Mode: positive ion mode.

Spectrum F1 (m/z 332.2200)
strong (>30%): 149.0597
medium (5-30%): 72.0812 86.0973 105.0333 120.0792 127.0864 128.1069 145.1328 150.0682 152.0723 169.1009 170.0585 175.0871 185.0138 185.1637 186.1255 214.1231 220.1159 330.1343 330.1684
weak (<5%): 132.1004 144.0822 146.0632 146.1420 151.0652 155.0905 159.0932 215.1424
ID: Fragment formulas: 149.0597 C9H9O2+, 145.1328 C7H17N2O+, 128.1069 C7H14NO+, 105.0333 C7H5O+, 86.0973 C5H12N+, 72.0812 C4H10N+. Tentative composition C15H30N3O5+. Retention time: 1.0 min.

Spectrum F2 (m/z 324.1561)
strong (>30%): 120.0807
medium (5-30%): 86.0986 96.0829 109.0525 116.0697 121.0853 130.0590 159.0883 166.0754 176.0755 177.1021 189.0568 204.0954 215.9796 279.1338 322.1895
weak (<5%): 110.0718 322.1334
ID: Fragments with one fitting formula: 120.0807 C8H10N+, 116.0697 C5H10NO2+. Possible markers: 120.0807 (phenylalanine immonium). Tentative formulas, best first: C15H22N3O5+, score 0.22. Retention time: 1.1 min.

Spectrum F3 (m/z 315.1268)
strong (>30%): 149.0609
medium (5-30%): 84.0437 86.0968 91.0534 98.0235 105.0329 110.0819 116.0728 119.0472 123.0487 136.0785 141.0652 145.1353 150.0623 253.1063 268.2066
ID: Fragments with one fitting formula: 141.0652 C6H9N2O2+, 86.0968 C5H12N+, 84.0437 C4H6NO+. Retention time: 1.1 min.

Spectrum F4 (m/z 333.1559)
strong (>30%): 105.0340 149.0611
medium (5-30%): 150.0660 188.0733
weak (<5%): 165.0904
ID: Tentative composition C16H21N4O4+. The call may need more than this one scan. Retention time: 2.0 min.

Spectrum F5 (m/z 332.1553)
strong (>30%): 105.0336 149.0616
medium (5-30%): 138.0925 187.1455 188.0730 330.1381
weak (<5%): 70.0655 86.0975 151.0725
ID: No confident match or formula. Retention time: 2.2 min.

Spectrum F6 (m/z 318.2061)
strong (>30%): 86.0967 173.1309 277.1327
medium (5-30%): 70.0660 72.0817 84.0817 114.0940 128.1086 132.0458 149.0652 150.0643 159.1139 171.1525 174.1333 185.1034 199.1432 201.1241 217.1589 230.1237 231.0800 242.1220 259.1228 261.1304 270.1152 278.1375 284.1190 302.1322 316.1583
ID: Main product ions: 173.1309 C13H17+, 86.0967 C5H12N+, 72.0817 C4H10N+. Tentative composition C19H28NO3+. Much of the strong signal is not assigned to this ion. Retention time: 2.3 min.

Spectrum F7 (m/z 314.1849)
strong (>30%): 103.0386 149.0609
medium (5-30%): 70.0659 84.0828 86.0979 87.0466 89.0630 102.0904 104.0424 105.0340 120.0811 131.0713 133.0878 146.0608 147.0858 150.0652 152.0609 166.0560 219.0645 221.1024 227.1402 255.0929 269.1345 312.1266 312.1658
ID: Fragments with one fitting formula: 120.0811 C8H10N+, 103.0386 C4H7O3+, 70.0659 C4H8N+. Possible markers: 120.0811 (phenylalanine immonium). Retention time: 2.4 min.

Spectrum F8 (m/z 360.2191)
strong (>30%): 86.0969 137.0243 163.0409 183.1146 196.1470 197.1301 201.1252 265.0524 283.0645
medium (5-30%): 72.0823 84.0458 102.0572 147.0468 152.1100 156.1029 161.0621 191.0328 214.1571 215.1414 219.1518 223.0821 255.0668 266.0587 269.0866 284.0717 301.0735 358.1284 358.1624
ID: Fragments with one fitting formula: 86.0969 C5H12N+. Possible markers: 86.0969 (leucine or isoleucine immonium). Retention time: 2.5 min.

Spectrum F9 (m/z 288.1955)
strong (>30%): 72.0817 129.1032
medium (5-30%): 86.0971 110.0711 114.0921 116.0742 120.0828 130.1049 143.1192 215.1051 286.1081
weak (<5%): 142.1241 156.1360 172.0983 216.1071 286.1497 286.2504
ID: Fragments with one fitting formula: 114.0921 C6H12NO+, 86.0971 C5H12N+, 72.0817 C4H10N+. Possible markers: 86.0971 (leucine or isoleucine immonium). Retention time: 2.5 min.

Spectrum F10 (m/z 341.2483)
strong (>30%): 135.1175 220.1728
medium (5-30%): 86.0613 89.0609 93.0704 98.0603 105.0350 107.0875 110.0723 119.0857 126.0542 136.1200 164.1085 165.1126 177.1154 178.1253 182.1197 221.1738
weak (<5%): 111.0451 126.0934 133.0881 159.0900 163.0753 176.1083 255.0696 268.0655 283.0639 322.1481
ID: Fragment formulas: 135.1175 C10H15+, 93.0704 C7H9+. Tentative composition C23H33O2+. Much of the strong signal is not assigned to this ion. Retention time: 2.7 min.

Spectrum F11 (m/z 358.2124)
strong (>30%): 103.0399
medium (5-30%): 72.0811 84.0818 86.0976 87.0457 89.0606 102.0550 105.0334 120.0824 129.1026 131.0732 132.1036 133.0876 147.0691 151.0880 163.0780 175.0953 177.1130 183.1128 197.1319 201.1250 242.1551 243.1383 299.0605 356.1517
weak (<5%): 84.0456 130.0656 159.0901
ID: Fragments with one fitting formula: 129.1026 C6H13N2O+, 102.0550 C4H8NO2+, 89.0606 C4H9O2+. Possible markers: 89.0606 (polyethylene glycol unit). Retention time: 2.7 min.

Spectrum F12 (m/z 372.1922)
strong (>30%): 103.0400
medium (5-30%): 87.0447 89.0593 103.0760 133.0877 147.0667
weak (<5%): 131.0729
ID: Fragments with one fitting formula: 103.0760 C5H11O2+, 89.0593 C4H9O2+, 87.0447 C4H7O2+. Retention time: 2.7 min.

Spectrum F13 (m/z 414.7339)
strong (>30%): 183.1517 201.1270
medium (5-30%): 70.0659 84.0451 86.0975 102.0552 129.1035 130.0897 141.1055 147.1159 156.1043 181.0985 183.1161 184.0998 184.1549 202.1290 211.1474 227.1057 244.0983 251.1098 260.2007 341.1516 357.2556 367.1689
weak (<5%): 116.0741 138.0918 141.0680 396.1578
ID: Fragments with one fitting formula: 147.1159 C11H15+, 102.0552 C4H8NO2+, 70.0659 C4H8N+. Retention time: 2.8 min.

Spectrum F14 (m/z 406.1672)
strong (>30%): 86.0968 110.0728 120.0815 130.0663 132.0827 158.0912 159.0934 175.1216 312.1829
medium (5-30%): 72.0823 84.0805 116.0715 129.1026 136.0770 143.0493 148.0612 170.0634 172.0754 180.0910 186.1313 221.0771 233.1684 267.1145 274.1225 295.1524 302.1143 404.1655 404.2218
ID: Peaks explained: 159.0934 C7H12FN2O+, 130.0663 C6H9FNO+. Tentative composition C22H21FN5O2+. Retention time: 2.8 min.
Candidates for C22H20FN5O2 [M+H]+, with the chance of each: 37% CN1C(=O)C(NC(=O)c2nn(Cc3ccccc3)cc2F)C2CC2c2cccnc21; 63% other

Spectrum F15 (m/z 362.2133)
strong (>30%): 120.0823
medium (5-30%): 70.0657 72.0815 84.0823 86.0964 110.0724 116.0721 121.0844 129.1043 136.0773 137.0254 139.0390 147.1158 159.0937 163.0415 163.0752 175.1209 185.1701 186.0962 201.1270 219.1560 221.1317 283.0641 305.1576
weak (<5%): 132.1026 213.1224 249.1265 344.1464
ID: Fragments with one fitting formula: 86.0964 C5H12N+, 72.0815 C4H10N+, 70.0657 C4H8N+. Retention time: 2.8 min.

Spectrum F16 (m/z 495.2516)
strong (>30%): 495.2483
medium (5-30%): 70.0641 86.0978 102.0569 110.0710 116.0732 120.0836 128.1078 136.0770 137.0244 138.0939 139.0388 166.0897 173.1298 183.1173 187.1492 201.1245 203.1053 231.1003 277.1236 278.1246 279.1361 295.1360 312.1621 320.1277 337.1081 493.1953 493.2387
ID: Fragments with one fitting formula: 128.1078 C7H14NO+, 70.0641 C4H8N+. Possible markers: 70.0641 (proline immonium). Retention time: 2.8 min.

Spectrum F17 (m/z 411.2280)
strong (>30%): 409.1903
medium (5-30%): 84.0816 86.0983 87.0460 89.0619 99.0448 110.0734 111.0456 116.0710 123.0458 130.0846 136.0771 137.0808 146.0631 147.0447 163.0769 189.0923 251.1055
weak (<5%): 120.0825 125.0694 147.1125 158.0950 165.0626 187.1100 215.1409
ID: Fragments with one fitting formula: 116.0710 C5H10NO2+, 99.0448 C5H7O2+, 84.0816 C5H10N+. Retention time: 2.9 min.

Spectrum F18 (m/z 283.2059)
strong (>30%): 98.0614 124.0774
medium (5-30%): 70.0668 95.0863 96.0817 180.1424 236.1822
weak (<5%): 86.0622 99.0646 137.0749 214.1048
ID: Fragments with one fitting formula: 95.0863 C7H11+. Retention time: 2.9 min.

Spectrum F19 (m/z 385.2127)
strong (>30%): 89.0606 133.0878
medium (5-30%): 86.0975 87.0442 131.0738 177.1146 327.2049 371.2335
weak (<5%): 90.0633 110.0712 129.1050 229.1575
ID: Fragments with one fitting formula: 89.0606 C4H9O2+, 87.0442 C4H7O2+. Possible markers: 89.0606 (polyethylene glycol unit). Retention time: 3.0 min.

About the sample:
Organism: Homo sapiens
Mass spectrometer: maXis
Preparation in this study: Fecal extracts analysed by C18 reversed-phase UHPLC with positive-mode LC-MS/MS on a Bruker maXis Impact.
Material: feces
Method: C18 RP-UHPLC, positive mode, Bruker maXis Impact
Time: baseline
Treatment: baseline before ketone supplementation
Study: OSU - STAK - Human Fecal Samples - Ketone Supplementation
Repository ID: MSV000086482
